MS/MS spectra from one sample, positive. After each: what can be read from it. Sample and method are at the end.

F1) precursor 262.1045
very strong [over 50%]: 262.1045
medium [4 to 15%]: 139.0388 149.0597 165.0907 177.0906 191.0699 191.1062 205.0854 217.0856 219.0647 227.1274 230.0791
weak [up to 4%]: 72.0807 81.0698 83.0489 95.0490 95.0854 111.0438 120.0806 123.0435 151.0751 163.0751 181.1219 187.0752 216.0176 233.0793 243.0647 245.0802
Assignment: Ion C12H17NNaO4+, likely [M+Na]+ of C12H17NO4; structure open. A better scan would help confirm this. Estimated probability 0.71. RT 225 s.
Candidates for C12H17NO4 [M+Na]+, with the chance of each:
0.12 Dihydroisoflavipucine, Cc1cc2c(c(=O)[nH]1)OC(C(O)CC(C)C)O2
0.88 none of these
Peak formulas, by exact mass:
m/z 262.1045 C12H17NNaO4+ (precursor)
m/z 230.0791 C11H13NNaO3+
m/z 205.0854 C12H13O3+
m/z 191.1062 C12H15O2+
m/z 191.0699 C11H11O3+
m/z 187.0752 C12H11O2+
m/z 181.1219 C11H17O2+
m/z 177.0906 C11H13O2+
m/z 165.0907 C10H13O2+
m/z 163.0751 C10H11O2+
m/z 151.0751 C9H11O2+
m/z 149.0597 C9H9O2+
m/z 139.0388 C7H7O3+
m/z 123.0435 C7H7O2+
m/z 120.0806 C8H10N+
m/z 111.0438 C6H7O2+
m/z 95.0854 C7H11+
m/z 95.0490 C6H7O+
m/z 83.0489 C5H7O+
m/z 81.0698 C6H9+
m/z 72.0807 C4H10N+

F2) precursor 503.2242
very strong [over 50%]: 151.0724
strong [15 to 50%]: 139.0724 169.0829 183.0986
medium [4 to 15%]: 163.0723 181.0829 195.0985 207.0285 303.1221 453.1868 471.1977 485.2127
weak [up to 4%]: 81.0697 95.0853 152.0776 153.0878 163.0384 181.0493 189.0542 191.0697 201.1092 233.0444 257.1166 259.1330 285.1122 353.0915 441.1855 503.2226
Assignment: Formula candidates: C25H36NaO9+, score 0.26. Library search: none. RT 225 s.

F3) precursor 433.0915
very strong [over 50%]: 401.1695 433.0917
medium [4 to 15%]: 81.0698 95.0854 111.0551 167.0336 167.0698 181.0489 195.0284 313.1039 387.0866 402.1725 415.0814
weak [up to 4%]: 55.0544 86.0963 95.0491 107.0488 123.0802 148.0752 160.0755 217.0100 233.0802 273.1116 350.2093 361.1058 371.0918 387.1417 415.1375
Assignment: Ion formula C19H22NaO8S+; adduct and structure open. Another ion of the same compound would help confirm this. RT 226 s.

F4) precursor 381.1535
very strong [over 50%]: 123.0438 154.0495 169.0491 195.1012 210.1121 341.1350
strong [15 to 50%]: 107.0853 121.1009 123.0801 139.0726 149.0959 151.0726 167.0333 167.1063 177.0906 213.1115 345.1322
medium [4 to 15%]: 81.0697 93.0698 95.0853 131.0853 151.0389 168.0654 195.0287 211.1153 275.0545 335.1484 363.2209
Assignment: Ion C19H25O8+, likely [M+H]+ of C19H24O8; structure open. Estimated probability 0.95. RT 227 s.
Peak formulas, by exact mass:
m/z 345.1322 C19H21O6+
m/z 335.1484 C18H23O6+
m/z 213.1115 C11H17O4+
m/z 195.1012 C11H15O3+
m/z 195.0287 C9H7O5+
m/z 177.0906 C11H13O2+
m/z 169.0491 C8H9O4+
m/z 167.1063 C10H15O2+
m/z 167.0333 C8H7O4+
m/z 151.0389 C8H7O3+
m/z 149.0959 C10H13O+
m/z 131.0853 C10H11+
m/z 123.0801 C8H11O+
m/z 123.0438 C7H7O2+
m/z 107.0853 C8H11+
m/z 95.0853 C7H11+
m/z 93.0698 C7H9+
m/z 81.0697 C6H9+

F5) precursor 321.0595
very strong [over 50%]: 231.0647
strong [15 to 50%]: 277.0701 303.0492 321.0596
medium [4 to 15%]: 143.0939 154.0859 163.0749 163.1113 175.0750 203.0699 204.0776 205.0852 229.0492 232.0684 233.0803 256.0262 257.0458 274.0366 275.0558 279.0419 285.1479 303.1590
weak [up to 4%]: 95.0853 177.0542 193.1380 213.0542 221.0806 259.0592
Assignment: [M+H]+ of C15H12O8; a weak lead is alternarian acid, COc1cc(O)c(C(=O)O)c(-c2c(C)cc(C(=O)O)oc2=O)c1 or something close to it. Estimated probability 0.55. RT 227 s.
Candidates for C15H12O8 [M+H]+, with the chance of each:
0.10 alternarian acid, COc1cc(O)c(C(=O)O)c(-c2c(C)cc(C(=O)O)oc2=O)c1
0.05 Alternatain B, COc1cc(O)c(C(=O)O)c(-c2cc(=O)oc(C(=O)O)c2C)c1
0.85 none of these
Peak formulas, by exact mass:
m/z 321.0596 C15H13O8+ (precursor)
m/z 303.0492 C15H11O7+
m/z 277.0701 C14H13O6+
m/z 233.0803 C13H13O4+
m/z 231.0647 C13H11O4+
m/z 229.0492 C13H9O4+
m/z 205.0852 C12H13O3+
m/z 203.0699 C12H11O3+
m/z 175.0750 C11H11O2+

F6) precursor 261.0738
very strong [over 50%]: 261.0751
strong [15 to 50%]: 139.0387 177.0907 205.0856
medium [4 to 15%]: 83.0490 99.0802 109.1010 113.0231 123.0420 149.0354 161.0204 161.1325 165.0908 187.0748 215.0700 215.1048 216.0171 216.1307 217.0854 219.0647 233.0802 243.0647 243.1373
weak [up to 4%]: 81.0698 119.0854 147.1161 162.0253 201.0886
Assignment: Mass differences fit CO to 233.0802, C2H7N to 216.0171, C2H2O3 to 187.0748. Fragments with one fitting formula: 165.0908 C10H13O2+, 139.0387 C7H7O3+, 119.0854 C9H11+, 113.0231 C5H5O3+, 109.1010 C8H13+, 99.0802 C6H11O+, 83.0490 C5H7O+, 81.0698 C6H9+. No confident formula. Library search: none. RT 228 s.

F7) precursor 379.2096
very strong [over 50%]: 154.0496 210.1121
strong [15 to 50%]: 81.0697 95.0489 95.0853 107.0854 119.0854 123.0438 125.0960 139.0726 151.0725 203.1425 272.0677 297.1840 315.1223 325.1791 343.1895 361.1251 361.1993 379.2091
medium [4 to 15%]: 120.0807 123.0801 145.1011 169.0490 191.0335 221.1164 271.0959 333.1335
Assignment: Mass differences fit H2O to 361.1993, 2 H2O to 343.1895, 3 H2O to 325.1791. Fragments with one fitting formula: 154.0496 C7H8NO3+, 145.1011 C11H13+, 125.0960 C8H13O+, 123.0801 C8H11O+, 123.0438 C7H7O2+, 120.0807 C8H10N+, 119.0854 C9H11+, 107.0854 C8H11+, 95.0853 C7H11+, 95.0489 C6H7O+, 81.0697 C6H9+. No confident formula. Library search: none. RT 228 s.

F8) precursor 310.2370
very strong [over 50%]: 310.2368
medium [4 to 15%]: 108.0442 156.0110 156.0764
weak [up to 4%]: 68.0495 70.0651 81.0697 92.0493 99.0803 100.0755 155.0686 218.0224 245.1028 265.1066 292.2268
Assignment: Ion formula C18H32NO3+; adduct and structure open. A better scan would help confirm this. RT 229 s.

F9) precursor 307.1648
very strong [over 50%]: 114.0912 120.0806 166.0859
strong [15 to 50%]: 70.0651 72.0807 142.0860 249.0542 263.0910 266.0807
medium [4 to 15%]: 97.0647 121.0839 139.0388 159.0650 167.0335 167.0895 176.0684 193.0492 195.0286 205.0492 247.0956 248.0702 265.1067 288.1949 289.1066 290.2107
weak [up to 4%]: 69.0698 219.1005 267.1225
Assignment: [M+H]+ of C16H22N2O4; a weak lead is Acetyl-valyl-phenylalanine, CC(=O)NC(C(=O)NC(Cc1ccccc1)C(=O)O)C(C)C or something close to it. Estimated probability 0.53. RT 229 s.
Candidates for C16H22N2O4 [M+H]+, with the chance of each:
0.53 Acetyl-valyl-phenylalanine, CC(=O)NC(C(=O)NC(Cc1ccccc1)C(=O)O)C(C)C
0.47 none of these
Peak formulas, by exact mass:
m/z 247.0956 C14H15O4+
m/z 205.0492 C11H9O4+
m/z 193.0492 C10H9O4+
m/z 167.0335 C8H7O4+
m/z 166.0859 C9H12NO2+
m/z 159.0650 C7H11O4+
m/z 142.0860 C7H12NO2+
m/z 139.0388 C7H7O3+
m/z 120.0806 C8H10N+
m/z 114.0912 C6H12NO+
m/z 97.0647 C6H9O+
m/z 72.0807 C4H10N+
m/z 70.0651 C4H8N+

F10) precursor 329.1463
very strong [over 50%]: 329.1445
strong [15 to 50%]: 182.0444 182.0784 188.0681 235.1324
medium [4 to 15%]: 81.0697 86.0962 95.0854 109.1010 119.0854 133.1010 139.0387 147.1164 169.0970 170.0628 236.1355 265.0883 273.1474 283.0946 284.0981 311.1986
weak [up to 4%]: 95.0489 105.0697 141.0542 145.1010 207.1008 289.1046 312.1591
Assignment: Fragments with one fitting formula: 169.0970 C8H13N2O2+, 147.1164 C11H15+, 145.1010 C11H13+, 141.0542 C7H9O3+, 139.0387 C7H7O3+, 133.1010 C10H13+, 119.0854 C9H11+, 109.1010 C8H13+, 105.0697 C8H9+, 95.0854 C7H11+, 95.0489 C6H7O+, 86.0962 C5H12N+, 81.0697 C6H9+. Possible markers: 86.0962 (leucine or isoleucine immonium). No confident formula. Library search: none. RT 230 s.

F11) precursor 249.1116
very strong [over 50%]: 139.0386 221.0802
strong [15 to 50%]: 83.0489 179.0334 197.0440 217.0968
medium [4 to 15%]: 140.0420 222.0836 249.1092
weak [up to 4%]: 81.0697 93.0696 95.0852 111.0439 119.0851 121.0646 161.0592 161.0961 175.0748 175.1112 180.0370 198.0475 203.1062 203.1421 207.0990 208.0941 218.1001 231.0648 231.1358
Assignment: Ion C14H17O4+, likely [M+H]+ of C14H16O4; structure open. Estimated probability 0.75. RT 231 s.
Candidates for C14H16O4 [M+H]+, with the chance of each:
0.08 nigerapyrone D, COc1cc(C=CC(C)=CC(C)=O)oc(=O)c1C
0.04 COc1cc(=O)oc(C=CC(C)=CC(C)=O)c1C (in silico)
0.88 none of these
Peak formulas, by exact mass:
m/z 249.1092 C14H17O4+ (precursor)
m/z 221.0802 C12H13O4+
m/z 179.0334 C9H7O4+
m/z 139.0386 C7H7O3+
m/z 83.0489 C5H7O+

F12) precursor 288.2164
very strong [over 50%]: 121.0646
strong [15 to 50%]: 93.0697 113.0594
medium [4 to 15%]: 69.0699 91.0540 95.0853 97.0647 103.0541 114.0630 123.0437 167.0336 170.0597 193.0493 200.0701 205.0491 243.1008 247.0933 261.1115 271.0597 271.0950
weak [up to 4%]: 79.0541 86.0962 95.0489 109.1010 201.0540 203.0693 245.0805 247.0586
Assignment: Tentative composition C15H30NO4+. Estimated probability 0.65. RT 232 s.
Peak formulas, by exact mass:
m/z 123.0437 C7H7O2+
m/z 121.0646 C8H9O+
m/z 113.0594 C6H9O2+
m/z 103.0541 C8H7+
m/z 97.0647 C6H9O+
m/z 95.0853 C7H11+
m/z 93.0697 C7H9+
m/z 91.0540 C7H7+
m/z 69.0699 C5H9+

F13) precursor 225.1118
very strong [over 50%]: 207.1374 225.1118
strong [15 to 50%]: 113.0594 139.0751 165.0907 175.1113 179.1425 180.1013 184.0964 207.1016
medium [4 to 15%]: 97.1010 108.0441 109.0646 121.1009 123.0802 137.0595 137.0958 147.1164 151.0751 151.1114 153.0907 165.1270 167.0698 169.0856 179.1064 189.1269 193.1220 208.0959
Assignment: Tentative composition C12H17O4+. Estimated probability 0.84. RT 233 s.
Peak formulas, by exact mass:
m/z 225.1118 C12H17O4+ (precursor)
m/z 207.1016 C12H15O3+
m/z 179.1064 C11H15O2+
m/z 169.0856 C9H13O3+
m/z 167.0698 C9H11O3+
m/z 165.0907 C10H13O2+
m/z 153.0907 C9H13O2+
m/z 151.1114 C10H15O+
m/z 151.0751 C9H11O2+
m/z 147.1164 C11H15+
m/z 139.0751 C8H11O2+
m/z 137.0958 C9H13O+
m/z 137.0595 C8H9O2+
m/z 123.0802 C8H11O+
m/z 113.0594 C6H9O2+
m/z 109.0646 C7H9O+
m/z 97.1010 C7H13+

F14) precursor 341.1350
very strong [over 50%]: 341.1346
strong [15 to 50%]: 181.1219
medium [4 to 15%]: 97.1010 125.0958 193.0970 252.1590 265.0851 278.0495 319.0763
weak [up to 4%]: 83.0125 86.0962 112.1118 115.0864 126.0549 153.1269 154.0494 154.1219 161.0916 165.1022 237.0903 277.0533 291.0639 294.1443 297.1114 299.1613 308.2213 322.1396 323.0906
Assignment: Mass differences fit C6H8O6 to 165.1022. Fragments with one fitting formula: 165.1022 C9H13N2O+, 161.0916 C6H13N2O3+, 154.1219 C9H16NO+, 154.0494 C7H8NO3+, 153.1269 C10H17O+, 126.0549 C6H8NO2+, 125.0958 C8H13O+, 115.0864 C5H11N2O+, 112.1118 C7H14N+, 97.1010 C7H13+, 86.0962 C5H12N+, 83.0125 C4H3O2+. No confident formula. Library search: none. RT 234 s.

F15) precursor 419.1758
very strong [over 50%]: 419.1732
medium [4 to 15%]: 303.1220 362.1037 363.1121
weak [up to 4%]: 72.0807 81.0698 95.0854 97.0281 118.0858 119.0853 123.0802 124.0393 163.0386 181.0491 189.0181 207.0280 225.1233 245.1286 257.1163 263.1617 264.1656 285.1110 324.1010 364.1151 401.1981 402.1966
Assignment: Fragments with one fitting formula: 124.0393 C6H6NO2+, 123.0802 C8H11O+, 119.0853 C9H11+, 118.0858 C5H12NO2+, 95.0854 C7H11+, 81.0698 C6H9+, 72.0807 C4H10N+. No confident formula. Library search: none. RT 234 s.

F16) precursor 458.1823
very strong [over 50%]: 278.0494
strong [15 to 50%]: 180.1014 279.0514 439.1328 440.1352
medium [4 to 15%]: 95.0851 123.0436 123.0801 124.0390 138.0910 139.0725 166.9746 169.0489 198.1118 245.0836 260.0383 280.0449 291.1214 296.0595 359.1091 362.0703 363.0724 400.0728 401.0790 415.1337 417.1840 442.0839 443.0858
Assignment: Tentative composition C21H32NO8S+. A better scan would help confirm this. RT 236 s.

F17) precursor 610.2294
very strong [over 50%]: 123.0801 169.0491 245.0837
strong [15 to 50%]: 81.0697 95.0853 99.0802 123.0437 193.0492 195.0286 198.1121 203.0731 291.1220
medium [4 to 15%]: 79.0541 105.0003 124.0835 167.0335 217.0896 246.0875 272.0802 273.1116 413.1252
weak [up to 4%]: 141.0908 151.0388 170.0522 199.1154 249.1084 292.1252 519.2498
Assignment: Fragments with one fitting formula: 169.0491 C8H9O4+, 123.0801 C8H11O+, 123.0437 C7H7O2+, 99.0802 C6H11O+, 95.0853 C7H11+, 81.0697 C6H9+. Formula candidates: C29H40NO11S+, score 0.29; C23H41NNaO16+, score 0.15. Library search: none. RT 236 s.

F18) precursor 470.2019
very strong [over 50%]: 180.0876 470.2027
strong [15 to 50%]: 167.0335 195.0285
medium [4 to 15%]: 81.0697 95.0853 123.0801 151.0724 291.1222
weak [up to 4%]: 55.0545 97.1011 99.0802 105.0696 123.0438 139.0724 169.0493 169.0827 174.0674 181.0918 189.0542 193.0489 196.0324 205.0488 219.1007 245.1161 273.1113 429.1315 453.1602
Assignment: Fragments with one fitting formula: 123.0801 C8H11O+, 81.0697 C6H9+. No confident formula. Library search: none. RT 237 s.

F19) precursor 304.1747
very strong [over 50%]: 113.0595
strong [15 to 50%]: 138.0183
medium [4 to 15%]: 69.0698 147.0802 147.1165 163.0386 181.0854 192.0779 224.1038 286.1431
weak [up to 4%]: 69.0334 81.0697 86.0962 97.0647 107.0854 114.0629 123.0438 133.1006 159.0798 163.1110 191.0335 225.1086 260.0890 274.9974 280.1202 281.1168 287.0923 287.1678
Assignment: Tentative composition C14H26NO6+. Estimated probability 0.61. RT 237 s.
Candidates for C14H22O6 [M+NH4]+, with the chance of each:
0.30 C=C(C)C(=O)OCCOCCOCCOC(=O)C(=C)C
0.70 none of these
Peak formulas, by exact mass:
m/z 163.0386 C9H7O3+
m/z 147.1165 C11H15+
m/z 147.0802 C10H11O+
m/z 138.0183 C6H4NO3+
m/z 113.0595 C6H9O2+
m/z 69.0698 C5H9+

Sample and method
Organism: Alternaria
MS platform: Q Exactive
Sample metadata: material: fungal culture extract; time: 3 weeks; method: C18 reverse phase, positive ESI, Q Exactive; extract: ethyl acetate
Title: Chemical and Genetic Fungal Diversity
MassIVE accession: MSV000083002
